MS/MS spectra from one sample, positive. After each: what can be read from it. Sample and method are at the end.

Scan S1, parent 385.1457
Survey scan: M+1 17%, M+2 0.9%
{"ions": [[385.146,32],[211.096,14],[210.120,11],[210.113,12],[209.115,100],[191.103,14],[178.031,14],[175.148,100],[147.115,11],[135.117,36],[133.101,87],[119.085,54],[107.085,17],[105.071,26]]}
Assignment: Tentative composition C16H26NaO9+. (p = 0.51). Eluted at 2.3 min. CE 15.
Assigned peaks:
- 105.071 C8H9+
- 107.085 C8H11+
- 119.085 C9H11+
- 133.101 C10H13+
- 135.117 C10H15+
- 175.148 C13H19+
- 191.103 C10H16NaO2+
- 209.115 C10H18NaO3+
- 385.146 precursor

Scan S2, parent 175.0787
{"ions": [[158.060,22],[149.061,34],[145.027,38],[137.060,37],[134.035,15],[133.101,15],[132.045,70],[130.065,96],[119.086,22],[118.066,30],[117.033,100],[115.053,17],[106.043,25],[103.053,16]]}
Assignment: No formula scored well. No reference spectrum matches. The spectrum may be mixed. Eluted at 2.3 min. CE 15.

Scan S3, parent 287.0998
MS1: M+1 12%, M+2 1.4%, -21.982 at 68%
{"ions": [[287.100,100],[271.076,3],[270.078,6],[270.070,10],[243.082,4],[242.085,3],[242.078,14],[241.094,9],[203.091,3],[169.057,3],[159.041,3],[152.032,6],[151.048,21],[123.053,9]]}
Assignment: [M+Na]+ of C13H16N2O4; a weak lead is Phenylacetylglutamine, NC(=O)CCC(NC(=O)Cc1ccccc1)C(=O)O or something close to it. Class: Carboxylic acids and derivatives. (p = 0.52). Eluted at 2.3 min. CE 15.
Structure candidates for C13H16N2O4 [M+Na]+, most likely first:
- 24% Phenylacetylglutamine, NC(=O)CCC(NC(=O)Cc1ccccc1)C(=O)O
- 5% Phenylacetylisoglutamine, NC(=O)C(CCC(=O)O)NC(=O)Cc1ccccc1
- 71% none of these
Assigned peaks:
- 123.053 C4H8N2NaO+
- 151.048 C5H8N2NaO2+
- 152.032 C5H7NNaO3+
- 241.094 C12H14N2NaO2+ loss of CH2O2
- 242.078 C12H13NNaO3+ loss of CH3NO
- 287.100 precursor

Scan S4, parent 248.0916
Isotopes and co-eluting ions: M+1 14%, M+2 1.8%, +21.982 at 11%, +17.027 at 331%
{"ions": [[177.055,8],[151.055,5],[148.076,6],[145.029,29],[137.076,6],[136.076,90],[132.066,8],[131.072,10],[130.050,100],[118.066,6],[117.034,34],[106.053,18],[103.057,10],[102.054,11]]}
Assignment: Tentative composition C13H14NO4+. This scan alone may not settle the call. (p = 0.83). Eluted at 2.4 min. CE 15.
Structure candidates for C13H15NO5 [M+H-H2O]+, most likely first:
- 29% N-Phenylacetylglutamic acid, O=C(O)CCC(NC(=O)Cc1ccccc1)C(=O)O
- 71% none of these
Assigned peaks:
- 102.054 C4H8NO2+
- 117.034 C8H5O+
- 118.066 C8H8N+
- 130.050 C5H8NO3+
- 132.066 C5H10NO3+
- 136.076 C8H10NO+
- 145.029 C9H5O2+
- 148.076 C9H10NO+
- 151.055 C12H7+ loss of CH7NO4
- 177.055 C10H9O3+ loss of C3H5NO

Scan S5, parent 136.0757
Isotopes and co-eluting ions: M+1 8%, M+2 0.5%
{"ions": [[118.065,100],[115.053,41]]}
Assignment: Composition C8H10NO+; not identified further. This scan alone may not settle the call. (p = 0.93). Eluted at 2.4 min. CE 15.
Assigned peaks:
- 118.065 C8H8N+ loss of H2O

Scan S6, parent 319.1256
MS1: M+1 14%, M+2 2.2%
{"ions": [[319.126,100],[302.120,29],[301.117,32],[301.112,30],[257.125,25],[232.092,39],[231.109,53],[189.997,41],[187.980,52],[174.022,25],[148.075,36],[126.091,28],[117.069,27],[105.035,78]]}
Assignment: Composition C14H20N2NaO5+; not identified further. This scan alone may not settle the call. Eluted at 2.4 min. CE 15.

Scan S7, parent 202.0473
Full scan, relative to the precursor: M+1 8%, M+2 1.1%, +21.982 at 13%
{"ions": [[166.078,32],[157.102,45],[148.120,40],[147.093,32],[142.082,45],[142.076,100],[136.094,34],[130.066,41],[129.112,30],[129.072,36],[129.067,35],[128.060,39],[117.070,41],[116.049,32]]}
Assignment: Tentative composition C9H9NNaO3+. This ion alone may not settle the call. Some main peaks are unassigned, so the spectrum may be mixed. Eluted at 2.4 min. CE 15.

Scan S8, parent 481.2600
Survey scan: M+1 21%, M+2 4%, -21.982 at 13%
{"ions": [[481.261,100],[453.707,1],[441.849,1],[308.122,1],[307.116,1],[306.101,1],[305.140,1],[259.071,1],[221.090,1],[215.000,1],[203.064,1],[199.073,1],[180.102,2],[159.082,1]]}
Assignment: Composition C20H42NaO11+; not identified further. This ion alone may not settle the call. Eluted at 2.5 min. CE 15.

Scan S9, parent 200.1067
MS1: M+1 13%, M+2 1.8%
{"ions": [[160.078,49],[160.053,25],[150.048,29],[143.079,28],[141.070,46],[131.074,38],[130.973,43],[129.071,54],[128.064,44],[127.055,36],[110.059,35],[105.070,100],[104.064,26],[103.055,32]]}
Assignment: Tentative composition C13H14NO+. (p = 0.59). Eluted at 2.5 min. CE 15.
Assigned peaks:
- 103.055 C8H7+ loss of C5H7NO
- 105.070 C8H9+ loss of C5H5NO
- 110.059 C6H8NO+ loss of C7H6
- 127.055 C10H7+ loss of C3H7NO
- 129.071 C10H9+ loss of C3H5NO
- 141.070 C11H9+ loss of C2H5NO

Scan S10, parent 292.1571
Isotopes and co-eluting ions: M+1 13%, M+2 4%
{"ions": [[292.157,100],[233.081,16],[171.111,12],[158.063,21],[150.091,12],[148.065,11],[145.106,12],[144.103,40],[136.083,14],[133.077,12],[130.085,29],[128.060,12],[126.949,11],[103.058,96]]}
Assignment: Small ions: 144.103 C7H14NO2+. Ranked ion formulas (unconfirmed): C13H26NO4S+ (49% of fragment height). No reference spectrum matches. Eluted at 2.6 min. CE 15.

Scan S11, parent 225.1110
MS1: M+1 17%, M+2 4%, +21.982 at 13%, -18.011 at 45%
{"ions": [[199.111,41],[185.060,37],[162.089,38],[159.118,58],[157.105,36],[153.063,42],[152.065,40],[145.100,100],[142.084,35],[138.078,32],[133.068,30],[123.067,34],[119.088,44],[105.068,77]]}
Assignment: No formula scored well. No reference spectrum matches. Eluted at 2.6 min. CE 15.

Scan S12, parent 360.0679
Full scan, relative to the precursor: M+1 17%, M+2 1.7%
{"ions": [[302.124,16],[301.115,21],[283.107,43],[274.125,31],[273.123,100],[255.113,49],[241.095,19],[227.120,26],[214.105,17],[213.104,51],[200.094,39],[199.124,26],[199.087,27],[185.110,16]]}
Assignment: Reads as metal adduct ion. (p = 0.55). Eluted at 2.6 min. CE 15.

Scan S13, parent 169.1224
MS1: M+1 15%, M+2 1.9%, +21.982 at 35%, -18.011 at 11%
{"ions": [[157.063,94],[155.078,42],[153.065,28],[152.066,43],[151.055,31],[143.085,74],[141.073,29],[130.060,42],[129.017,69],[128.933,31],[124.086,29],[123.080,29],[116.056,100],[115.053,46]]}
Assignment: Tentative composition C10H17O2+. This scan alone may not settle the call. Some main peaks are unassigned, so the spectrum may be mixed. Eluted at 2.7 min. CE 15.

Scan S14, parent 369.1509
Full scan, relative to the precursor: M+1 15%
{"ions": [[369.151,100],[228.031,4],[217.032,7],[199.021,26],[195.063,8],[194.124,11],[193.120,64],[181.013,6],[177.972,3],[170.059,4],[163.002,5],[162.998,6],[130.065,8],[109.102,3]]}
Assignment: Tentative composition C16H26NaO8+. (p = 0.59). Eluted at 2.7 min. CE 15.
Assigned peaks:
- 109.102 C8H13+
- 181.013 C8H5O5+
- 193.120 C10H18NaO2+
- 195.063 C8H12NaO4+
- 199.021 C6H8NaO6+
- 217.032 C6H10NaO7+
- 369.151 precursor

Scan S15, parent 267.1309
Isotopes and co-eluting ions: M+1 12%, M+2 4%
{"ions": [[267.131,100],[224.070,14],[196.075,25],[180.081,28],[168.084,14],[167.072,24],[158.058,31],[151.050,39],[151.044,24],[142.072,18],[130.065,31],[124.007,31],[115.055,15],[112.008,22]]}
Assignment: Tentative composition C11H20N2NaO4+. This scan alone may not settle the call. (p = 0.80). Eluted at 2.7 min. CE 15.
Assigned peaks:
- 115.055 C9H7+
- 130.065 C9H8N+
- 167.072 C9H11O3+
- 267.131 precursor

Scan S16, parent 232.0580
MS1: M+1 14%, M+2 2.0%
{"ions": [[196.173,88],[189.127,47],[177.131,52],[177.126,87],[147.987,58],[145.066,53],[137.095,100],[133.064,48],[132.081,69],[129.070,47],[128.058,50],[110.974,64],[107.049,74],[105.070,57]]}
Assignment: Tentative composition C10H11NNaO4+. This ion alone may not settle the call. Some main peaks are unassigned, so the spectrum may be mixed. Eluted at 2.7 min. CE 15.

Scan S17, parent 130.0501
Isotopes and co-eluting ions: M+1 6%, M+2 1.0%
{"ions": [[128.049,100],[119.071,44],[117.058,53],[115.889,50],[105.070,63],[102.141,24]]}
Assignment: Tentative composition C5H8NO3+. This scan alone may not settle the call. Some main peaks are unassigned, so the spectrum may be mixed. Eluted at 2.8 min. CE 15.

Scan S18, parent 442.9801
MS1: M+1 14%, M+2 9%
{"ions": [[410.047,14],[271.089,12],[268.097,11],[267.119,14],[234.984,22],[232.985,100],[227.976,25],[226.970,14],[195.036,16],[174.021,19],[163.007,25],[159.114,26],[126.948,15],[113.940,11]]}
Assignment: Reads as inorganic or metal-containing ion. This scan alone may not settle the call. (p = 0.78). Eluted at 2.8 min. CE 15.

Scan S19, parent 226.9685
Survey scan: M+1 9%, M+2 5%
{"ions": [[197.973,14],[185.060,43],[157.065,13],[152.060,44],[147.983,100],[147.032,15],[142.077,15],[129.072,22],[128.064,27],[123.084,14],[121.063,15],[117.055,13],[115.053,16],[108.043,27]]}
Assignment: No formula scored well. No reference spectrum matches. Eluted at 2.8 min. CE 15.

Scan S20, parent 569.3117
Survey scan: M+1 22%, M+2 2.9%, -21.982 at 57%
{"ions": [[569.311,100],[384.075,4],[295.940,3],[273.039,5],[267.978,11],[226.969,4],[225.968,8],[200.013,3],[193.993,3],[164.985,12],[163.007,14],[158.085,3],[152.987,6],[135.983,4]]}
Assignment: Tentative composition C24H50NaO13+. This ion alone may not settle the call. Eluted at 2.9 min. CE 15.

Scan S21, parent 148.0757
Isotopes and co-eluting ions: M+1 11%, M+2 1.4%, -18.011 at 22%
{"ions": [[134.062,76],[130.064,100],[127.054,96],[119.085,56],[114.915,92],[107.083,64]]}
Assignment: Tentative composition C9H10NO+. Some main peaks are unassigned, so the spectrum may be mixed. Eluted at 2.9 min. CE 15.

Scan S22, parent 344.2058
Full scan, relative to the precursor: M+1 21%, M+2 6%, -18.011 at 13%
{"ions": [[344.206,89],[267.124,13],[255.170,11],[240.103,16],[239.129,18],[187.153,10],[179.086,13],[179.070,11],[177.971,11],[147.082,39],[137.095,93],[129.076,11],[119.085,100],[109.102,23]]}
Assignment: Composition C17H30NO6+; not identified further. Class: Fatty Acyls. This scan alone may not settle the call. (p = 0.96). Eluted at 3.0 min. CE 15.
Assigned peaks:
- 109.102 C8H13+
- 119.085 C9H11+
- 137.095 C9H13O+
- 147.082 C10H11O+
- 179.070 C10H11O3+
- 179.086 C14H11+
- 239.129 C13H19O4+
- 267.124 C14H19O5+ loss of C3H11NO
- 344.206 precursor

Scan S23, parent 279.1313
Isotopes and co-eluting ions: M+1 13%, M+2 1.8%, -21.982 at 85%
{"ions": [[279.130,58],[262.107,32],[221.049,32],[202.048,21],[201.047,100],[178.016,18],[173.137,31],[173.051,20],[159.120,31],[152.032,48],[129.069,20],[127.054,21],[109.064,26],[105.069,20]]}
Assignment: Composition C12H20N2NaO4+; not identified further. This scan alone may not settle the call. Eluted at 3.0 min. CE 15.

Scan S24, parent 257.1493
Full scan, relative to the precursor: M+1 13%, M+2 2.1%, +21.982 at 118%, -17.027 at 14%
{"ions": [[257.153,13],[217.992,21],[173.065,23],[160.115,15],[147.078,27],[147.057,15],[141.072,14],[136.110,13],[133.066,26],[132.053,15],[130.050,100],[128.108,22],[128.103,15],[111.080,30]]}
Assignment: Tentative composition C12H21N2O4+. Some main peaks are unassigned, so the spectrum may be mixed. Eluted at 3.1 min. CE 15.

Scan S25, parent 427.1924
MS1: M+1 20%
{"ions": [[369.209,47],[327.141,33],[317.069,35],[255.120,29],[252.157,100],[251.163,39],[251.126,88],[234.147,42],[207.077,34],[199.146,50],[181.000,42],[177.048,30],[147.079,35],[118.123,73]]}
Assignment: Neutral losses: C6H8O6 to 251.163. Small ions: 118.123 C6H16NO+. No formula scored well. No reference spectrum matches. Eluted at 3.1 min. CE 15.

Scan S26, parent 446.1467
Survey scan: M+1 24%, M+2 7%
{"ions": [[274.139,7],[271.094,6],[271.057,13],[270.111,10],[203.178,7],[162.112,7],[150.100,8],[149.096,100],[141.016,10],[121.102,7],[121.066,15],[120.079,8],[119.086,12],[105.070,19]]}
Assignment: Small ions: 121.102 C9H13+, 119.086 C9H11+, 105.070 C8H9+. Ranked ion formulas (unconfirmed): C21H25N3O6P+ (93% of fragment height). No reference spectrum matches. Eluted at 3.1 min. CE 15.

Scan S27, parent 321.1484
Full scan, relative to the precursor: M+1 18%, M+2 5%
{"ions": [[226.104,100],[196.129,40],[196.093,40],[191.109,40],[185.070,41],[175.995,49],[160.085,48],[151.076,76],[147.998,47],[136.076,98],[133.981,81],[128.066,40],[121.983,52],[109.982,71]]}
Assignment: Ranked ion formulas (unconfirmed): C13H25N2O5S+ (78% of fragment height). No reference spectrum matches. Eluted at 3.1 min. CE 15.

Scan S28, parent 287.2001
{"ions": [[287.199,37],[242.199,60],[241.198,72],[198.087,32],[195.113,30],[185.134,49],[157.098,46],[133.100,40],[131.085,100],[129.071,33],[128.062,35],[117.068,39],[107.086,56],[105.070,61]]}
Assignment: Composition C19H27O2+; not identified further. Some main peaks are unassigned, so the spectrum may be mixed. The spectrum may be mixed. Eluted at 3.2 min. CE 15.

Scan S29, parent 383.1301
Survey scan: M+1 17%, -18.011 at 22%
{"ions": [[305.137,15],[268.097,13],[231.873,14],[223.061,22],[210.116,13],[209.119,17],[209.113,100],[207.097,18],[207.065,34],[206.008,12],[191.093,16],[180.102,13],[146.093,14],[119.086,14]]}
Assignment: Tentative composition C16H24NaO9+. The call may need more than this one scan. Some main peaks are unassigned, so the spectrum may be mixed. Eluted at 3.2 min. CE 15.

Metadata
MS platform: Waters SYNAPT G2-S
